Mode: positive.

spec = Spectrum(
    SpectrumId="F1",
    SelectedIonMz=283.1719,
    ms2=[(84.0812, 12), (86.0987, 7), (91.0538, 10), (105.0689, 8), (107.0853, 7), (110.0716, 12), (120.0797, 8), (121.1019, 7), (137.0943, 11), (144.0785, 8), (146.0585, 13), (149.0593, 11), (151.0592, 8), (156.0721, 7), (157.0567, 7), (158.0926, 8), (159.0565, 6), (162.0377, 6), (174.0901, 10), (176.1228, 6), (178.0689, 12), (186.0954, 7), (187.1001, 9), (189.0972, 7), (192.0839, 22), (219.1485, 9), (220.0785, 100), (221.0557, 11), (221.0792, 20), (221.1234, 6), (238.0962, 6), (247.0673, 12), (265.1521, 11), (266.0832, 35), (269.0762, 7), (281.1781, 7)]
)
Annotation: By mass alone: 121.1019 C9H13+, 84.0812 C5H10N+. Formula: undetermined. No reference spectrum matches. Elutes at 158 s.

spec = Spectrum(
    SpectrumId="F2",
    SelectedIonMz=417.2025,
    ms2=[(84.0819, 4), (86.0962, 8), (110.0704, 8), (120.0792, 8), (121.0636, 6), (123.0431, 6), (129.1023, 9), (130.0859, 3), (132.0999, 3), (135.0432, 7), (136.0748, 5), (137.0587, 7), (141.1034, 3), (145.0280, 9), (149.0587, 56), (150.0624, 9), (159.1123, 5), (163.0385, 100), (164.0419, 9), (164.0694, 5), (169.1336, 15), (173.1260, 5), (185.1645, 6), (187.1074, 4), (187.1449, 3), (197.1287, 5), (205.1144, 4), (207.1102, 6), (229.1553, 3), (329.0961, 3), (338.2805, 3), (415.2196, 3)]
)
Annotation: By mass alone: 86.0962 C5H12N+. Candidate ion formulas, none certain: C22H29N2O6+ (score 0.21, explains 96%). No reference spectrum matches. Elutes at 182 s.

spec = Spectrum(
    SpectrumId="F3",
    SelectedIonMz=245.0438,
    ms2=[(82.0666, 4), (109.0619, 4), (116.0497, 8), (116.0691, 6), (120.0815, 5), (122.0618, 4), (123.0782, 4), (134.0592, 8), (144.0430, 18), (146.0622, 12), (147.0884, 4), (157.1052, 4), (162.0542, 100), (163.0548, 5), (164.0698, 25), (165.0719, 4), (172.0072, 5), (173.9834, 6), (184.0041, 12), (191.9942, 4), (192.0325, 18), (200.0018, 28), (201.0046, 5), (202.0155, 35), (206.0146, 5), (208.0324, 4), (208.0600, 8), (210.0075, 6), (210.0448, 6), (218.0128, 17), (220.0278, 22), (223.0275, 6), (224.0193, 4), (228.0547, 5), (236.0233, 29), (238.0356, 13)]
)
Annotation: Likely calcium adduct ion: CaC7H13N2O5+. Estimated probability 0.69. Elutes at 136 s.

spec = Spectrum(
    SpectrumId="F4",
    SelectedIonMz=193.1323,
    ms2=[(67.0540, 2, "C5H7+"), (84.0809, 6, "C5H10N+"), (91.0534, 2, "C7H7+"), (94.0614, 2), (98.9739, 2), (107.0497, 3, "C7H7O+"), (131.0658, 2), (132.0776, 2), (135.0441, 4), (135.0897, 17, "C8H11N2+"), (136.0987, 9), (145.0737, 2), (149.1048, 3), (151.0897, 1), (158.0926, 2), (162.0981, 2), (165.0654, 6), (166.0451, 2), (175.1228, 14, "C11H15N2+"), (177.1330, 2), (193.1329, 100, "precursor")]
)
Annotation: Best ion formula, uncertain: C11H17N2O+. A better scan would help confirm this. Estimated probability 0.86. Elutes at 32 s.

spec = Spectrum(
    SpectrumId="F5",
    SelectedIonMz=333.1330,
    ms2=[(84.0824, 6), (86.0967, 4), (107.0476, 4), (120.0799, 9), (121.0647, 3), (123.0432, 100, "C7H7O2+"), (124.0488, 7), (129.0700, 4, "C10H9+"), (129.1015, 4), (137.0598, 19, "C8H9O2+"), (141.0680, 3), (149.0585, 26, "C9H9O2+"), (159.0794, 4, "C11H11O+"), (160.0521, 4), (161.0593, 32, "C10H9O2+"), (162.0595, 7), (163.0730, 6), (173.0583, 9, "C11H9O2+"), (174.0664, 5), (175.0740, 24, "C11H11O2+"), (177.0939, 4), (187.0747, 18, "C12H11O2+"), (242.0555, 7), (243.0624, 6, "C14H11O4+"), (250.0622, 5), (251.0663, 5), (251.1061, 4), (255.0641, 4), (264.0786, 13), (265.0855, 4, "C17H13O3+"), (268.0727, 16), (269.0783, 6), (279.0992, 8, "C18H15O3+"), (282.0888, 10), (289.2015, 12), (297.1110, 15, "C18H17O4+")]
)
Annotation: Best ion formula, uncertain: C18H21O6+. Estimated probability 0.69. Elutes at 174 s.

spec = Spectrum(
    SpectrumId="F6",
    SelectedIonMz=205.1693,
    ms2=[(84.0795, 1, "C5H10N+"), (105.0673, 1), (109.0733, 1), (121.0741, 1, "C7H9N2+"), (122.0805, 1), (134.0819, 1), (146.0614, 4), (147.0658, 1), (147.0867, 1), (149.0629, 1), (149.1070, 12, "C9H13N2+"), (150.1151, 7), (151.1138, 2), (161.0609, 1), (163.1221, 3, "C10H15N2+"), (175.1246, 1), (177.1392, 1, "C11H17N2+"), (205.1694, 100, "precursor")]
)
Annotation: Ion C13H21N2+, likely [M+H]+ of C13H20N2; structure open. A better scan would help confirm this. Estimated probability 0.79. Elutes at 184 s.

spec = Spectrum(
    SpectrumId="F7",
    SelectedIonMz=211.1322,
    ms2=[(67.0552, 6, "C5H7+"), (79.0539, 15, "C6H7+"), (81.0705, 8, "C6H9+"), (84.9602, 4), (91.0546, 18, "C7H7+"), (93.0695, 6, "C7H9+"), (95.0482, 8, "C6H7O+"), (95.0874, 4), (103.0555, 7, "C8H7+"), (105.0699, 20, "C8H9+"), (107.0487, 6, "C7H7O+"), (107.0849, 13, "C8H11+"), (109.0653, 12, "C7H9O+"), (109.0975, 3), (116.0613, 4), (119.0853, 5, "C9H11+"), (121.0660, 12, "C8H9O+"), (121.1008, 5, "C9H13+"), (123.0439, 100, "C7H7O2+"), (123.0670, 5), (123.1165, 4), (124.0465, 4), (129.0691, 7, "C10H9+"), (131.0845, 11, "C10H11+"), (133.1002, 23, "C10H13+"), (135.1159, 12, "C10H15+"), (137.0613, 5), (141.0533, 4), (147.0817, 5, "C10H11O+"), (147.1163, 6, "C11H15+"), (149.0229, 7), (149.0591, 54, "C9H9O2+"), (151.0755, 4), (151.1122, 9, "C10H15O+"), (165.0902, 19, "C10H13O2+"), (193.0849, 4)]
)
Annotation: Ion C12H19O3+, likely [M+H]+ of C12H18O3; structure open. Estimated probability 0.90. Elutes at 194 s.

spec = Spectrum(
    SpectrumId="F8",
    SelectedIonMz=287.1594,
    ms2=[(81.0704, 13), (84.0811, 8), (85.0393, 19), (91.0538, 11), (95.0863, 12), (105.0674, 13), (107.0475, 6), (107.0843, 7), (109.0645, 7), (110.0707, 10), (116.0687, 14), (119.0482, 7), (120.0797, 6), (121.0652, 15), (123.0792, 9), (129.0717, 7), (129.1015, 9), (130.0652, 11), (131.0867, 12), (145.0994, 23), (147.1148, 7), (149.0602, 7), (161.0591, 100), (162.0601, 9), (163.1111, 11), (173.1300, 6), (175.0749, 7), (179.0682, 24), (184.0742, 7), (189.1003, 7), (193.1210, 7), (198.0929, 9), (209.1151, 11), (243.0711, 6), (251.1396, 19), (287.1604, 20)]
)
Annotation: Losses from the precursor: 2 H2O to 251.1396. By mass alone: 130.0652 C9H8N+, 116.0687 C5H10NO2+, 95.0863 C7H11+, 85.0393 C3H5N2O+, 84.0811 C5H10N+, 81.0704 C6H9+. Formula: undetermined. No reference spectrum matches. Elutes at 185 s.

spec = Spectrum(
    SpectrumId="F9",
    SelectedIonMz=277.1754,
    ms2=[(72.0799, 4), (82.0662, 11, "C5H8N+"), (84.0793, 5, "C5H10N+"), (91.0538, 4, "C7H7+"), (100.0749, 100, "C5H10NO+"), (101.0717, 4), (110.0710, 7), (115.0553, 4, "C9H7+"), (116.0682, 8), (118.0854, 61, "C5H12NO2+"), (119.0498, 8, "C8H7O+"), (119.0892, 3), (123.0815, 4), (128.0695, 10, "C6H10NO2+"), (129.1003, 6, "C6H13N2O+"), (136.0750, 29, "C8H10NO+"), (141.0654, 4), (161.1053, 5, "C10H13N2+"), (259.1672, 4), (275.1715, 4)]
)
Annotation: Ion C12H25N2O5+, likely [M+H]+ of C12H24N2O5; structure open. Likely class: Carboxylic acids and derivatives. A better scan would help confirm this. Estimated probability 0.91. Elutes at 68 s.

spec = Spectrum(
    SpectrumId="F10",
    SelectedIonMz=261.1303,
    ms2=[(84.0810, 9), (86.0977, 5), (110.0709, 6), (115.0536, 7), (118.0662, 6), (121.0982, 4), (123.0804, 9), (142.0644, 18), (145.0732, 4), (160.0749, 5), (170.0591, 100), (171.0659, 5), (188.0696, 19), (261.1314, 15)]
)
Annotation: By mass alone: 86.0977 C5H12N+, 84.0810 C5H10N+. Formula: undetermined. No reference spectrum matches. Elutes at 122 s.

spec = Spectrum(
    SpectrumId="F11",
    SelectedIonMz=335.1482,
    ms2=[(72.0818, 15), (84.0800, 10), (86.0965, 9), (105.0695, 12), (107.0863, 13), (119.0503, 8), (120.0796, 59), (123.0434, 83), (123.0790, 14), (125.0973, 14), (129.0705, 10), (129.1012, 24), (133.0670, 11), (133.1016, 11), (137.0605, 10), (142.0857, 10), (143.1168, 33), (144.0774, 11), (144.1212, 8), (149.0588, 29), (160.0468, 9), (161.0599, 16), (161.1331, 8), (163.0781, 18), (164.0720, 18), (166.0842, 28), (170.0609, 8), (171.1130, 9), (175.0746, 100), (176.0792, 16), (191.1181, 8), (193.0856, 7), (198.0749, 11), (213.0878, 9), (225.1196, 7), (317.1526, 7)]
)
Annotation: By mass alone: 125.0973 C8H13O+, 107.0863 C8H11+, 86.0965 C5H12N+, 84.0800 C5H10N+, 72.0818 C4H10N+. Formula: undetermined. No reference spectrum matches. Elutes at 181 s.

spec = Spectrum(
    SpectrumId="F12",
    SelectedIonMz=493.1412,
    ms2=[(84.0792, 10, "C5H10N+"), (86.0955, 17, "C5H12N+"), (107.0496, 15, "C7H7O+"), (110.0710, 18), (116.0701, 8, "C5H10NO2+"), (120.0806, 14, "C8H10N+"), (129.1001, 15, "C6H13N2O+"), (132.0475, 17, "C5H10NOS+"), (136.0760, 23, "C8H10NO+"), (142.0852, 14, "C7H12NO2+"), (159.0593, 19, "C6H11N2OS+"), (166.0857, 9, "C9H12NO2+"), (173.0880, 7), (175.0550, 9), (175.1152, 7, "C9H19OS+"), (183.0419, 8), (184.0968, 23, "C9H14NO3+"), (187.1442, 25, "C9H19N2O2+"), (195.1092, 6), (201.1226, 8, "C9H17N2O3+"), (215.0841, 10), (215.1372, 17, "C10H19N2O3+"), (216.0891, 7), (217.1361, 7), (229.1156, 6), (243.1162, 7), (261.1246, 34), (262.1299, 9), (263.1349, 14), (347.1308, 12), (348.1266, 6), (395.1639, 100, "C19H27N2O5S+"), (396.1677, 32), (473.2224, 7), (490.2442, 9), (491.2427, 8)]
)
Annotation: Ion C19H30N2O9PS+, likely [M+H]+ of C19H29N2O9PS; structure open. A better scan would help confirm this. Estimated probability 0.83. Elutes at 199 s.
Possible structures for C19H29N2O9PS [M+H]+ (probability): CC(C)(COP(=O)(O)O)C(O)C(=O)NCCC(=O)NCCSC(=O)Cc1ccc(O)cc1 (in silico) 0.15 | other 0.85

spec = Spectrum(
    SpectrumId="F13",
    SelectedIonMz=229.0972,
    ms2=[(81.0707, 3), (84.0796, 7), (91.0540, 6, "C7H7+"), (110.0727, 3), (115.0509, 5, "C4H7N2O2+"), (118.0636, 4), (122.0798, 3), (123.0820, 5), (133.1020, 4, "C10H13+"), (142.0637, 7, "C10H8N+"), (143.0828, 6), (145.1001, 4, "C11H13+"), (146.0597, 5, "C9H8NO+"), (149.0935, 4), (162.0564, 11, "C9H8NO2+"), (166.0646, 7, "C12H8N+"), (168.0708, 4), (168.1367, 19), (174.0159, 4), (183.0912, 100, "C12H11N2+"), (184.0056, 6), (184.0926, 14), (195.0342, 4), (199.0907, 4), (220.0294, 3), (227.0802, 4), (227.1757, 4), (229.0983, 6, "precursor")]
)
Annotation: Best ion formula, uncertain: C13H13N2O2+. Estimated probability 0.52. Elutes at 171 s.

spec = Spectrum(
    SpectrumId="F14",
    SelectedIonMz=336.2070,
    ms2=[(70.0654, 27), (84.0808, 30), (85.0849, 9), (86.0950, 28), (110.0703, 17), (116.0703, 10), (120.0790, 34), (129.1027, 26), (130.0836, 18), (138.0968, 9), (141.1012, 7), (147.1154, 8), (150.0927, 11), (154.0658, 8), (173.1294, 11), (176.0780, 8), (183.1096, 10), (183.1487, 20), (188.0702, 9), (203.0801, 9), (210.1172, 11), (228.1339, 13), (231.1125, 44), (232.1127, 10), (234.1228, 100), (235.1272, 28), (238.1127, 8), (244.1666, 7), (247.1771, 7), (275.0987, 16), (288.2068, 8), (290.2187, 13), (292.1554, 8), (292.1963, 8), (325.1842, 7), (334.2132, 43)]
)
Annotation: By mass alone: 116.0703 C5H10NO2+, 86.0950 C5H12N+, 84.0808 C5H10N+, 70.0654 C4H8N+. Often a marker: 86.0950 (leucine or isoleucine immonium), 84.0808 (lysine or pipecolate immonium), 70.0654 (proline immonium); isomers are possible. Formula: undetermined. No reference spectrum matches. Elutes at 161 s.

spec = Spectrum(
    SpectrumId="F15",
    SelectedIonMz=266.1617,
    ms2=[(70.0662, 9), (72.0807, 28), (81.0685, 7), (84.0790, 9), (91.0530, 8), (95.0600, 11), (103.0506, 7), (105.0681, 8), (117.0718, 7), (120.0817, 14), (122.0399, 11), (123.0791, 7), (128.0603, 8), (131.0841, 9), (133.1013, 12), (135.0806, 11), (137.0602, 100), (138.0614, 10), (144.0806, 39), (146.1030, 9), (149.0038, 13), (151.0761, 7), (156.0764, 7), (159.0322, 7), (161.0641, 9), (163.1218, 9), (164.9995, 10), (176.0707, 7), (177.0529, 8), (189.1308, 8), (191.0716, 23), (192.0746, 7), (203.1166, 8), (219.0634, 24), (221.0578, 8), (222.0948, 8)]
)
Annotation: By mass alone: 133.1013 C10H13+, 84.0790 C5H10N+, 72.0807 C4H10N+, 70.0662 C4H8N+. Formula: undetermined. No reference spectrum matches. Elutes at 179 s.

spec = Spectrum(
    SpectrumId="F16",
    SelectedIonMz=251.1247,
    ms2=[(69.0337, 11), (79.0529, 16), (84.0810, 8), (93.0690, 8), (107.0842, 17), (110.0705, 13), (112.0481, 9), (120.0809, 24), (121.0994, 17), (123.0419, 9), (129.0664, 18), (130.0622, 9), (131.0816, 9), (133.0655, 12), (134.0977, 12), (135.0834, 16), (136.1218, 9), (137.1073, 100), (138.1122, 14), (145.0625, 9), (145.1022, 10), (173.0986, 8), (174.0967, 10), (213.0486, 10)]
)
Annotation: By mass alone: 120.0809 C8H10N+, 84.0810 C5H10N+. Often a marker: 120.0809 (phenylalanine immonium); isomers are possible. Formula: undetermined. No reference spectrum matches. Elutes at 189 s.

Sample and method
Sample origin: Mus musculus
MS platform: maXis
Preparation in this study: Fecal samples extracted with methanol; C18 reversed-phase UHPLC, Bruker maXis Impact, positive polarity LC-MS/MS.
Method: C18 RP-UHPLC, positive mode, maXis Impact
Material: feces
Extract: methanol
Study: SEED Mouse Fecal
Tags: mouse, fecal, SEED
Repository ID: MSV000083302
